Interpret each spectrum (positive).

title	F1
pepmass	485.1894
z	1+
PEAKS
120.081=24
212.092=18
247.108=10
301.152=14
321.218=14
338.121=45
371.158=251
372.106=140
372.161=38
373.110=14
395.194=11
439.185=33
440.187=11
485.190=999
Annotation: Ion C23H30N2NaO8+, likely [M+Na]+ of C23H30N2O8; structure open. Likely class: Carboxylic acids and derivatives. Another ion of the same compound would help confirm this. (p = 0.87). tR 257 s.
Annotated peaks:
  485.190 = C23H30N2NaO8+ (precursor)
  439.185 = C22H28N2NaO6+ (CH2O2 lost)
  395.194 = C21H28N2NaO4+ (C2H2O4 lost)
  372.106 = C17H19NNaO7+
  371.158 = C18H24N2NaO5+
  338.121 = C14H21NNaO7+
  301.152 = C15H22N2NaO3+
  247.108 = C13H15N2O3+
  212.092 = C10H14NO4+

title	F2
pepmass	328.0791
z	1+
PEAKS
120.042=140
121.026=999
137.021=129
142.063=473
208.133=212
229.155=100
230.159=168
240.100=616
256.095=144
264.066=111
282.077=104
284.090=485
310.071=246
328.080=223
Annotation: Ion C15H15NNaO6+, likely [M+Na]+ of C15H15NO6; structure open. Likely class: Carboxylic acids and derivatives. Another ion of the same compound would help confirm this. (p = 0.86). tR 259 s.
Annotated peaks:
  328.080 = C15H15NNaO6+ (precursor)
  284.090 = C14H15NNaO4+ (CO2 lost)
  256.095 = C13H15NNaO3+ (C2O3 lost)
  240.100 = C13H15NNaO2+ (C2O4 lost)
  142.063 = C8H9NNa+
  137.021 = C5H6NaO3+
  121.026 = C5H6NaO2+
  120.042 = C5H7NNaO+

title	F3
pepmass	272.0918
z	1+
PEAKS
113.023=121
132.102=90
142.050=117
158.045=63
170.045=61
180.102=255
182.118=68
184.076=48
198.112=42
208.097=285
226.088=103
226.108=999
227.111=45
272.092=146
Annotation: Small ions: 132.102 C6H14NO2+, 113.023 C5H5O3+. tR 261 s.

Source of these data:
Organism or sample type: Bradyrhizobium sp. CF659
Mass spectrometer: Q Exactive
Material: culture supernatant
Extract: methanol-water (1:1)
Strain: Bradyrhizobium sp. CF659
Medium: R2A
Method: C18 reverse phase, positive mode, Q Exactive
Dataset: Populus trees 153 microbial isolates
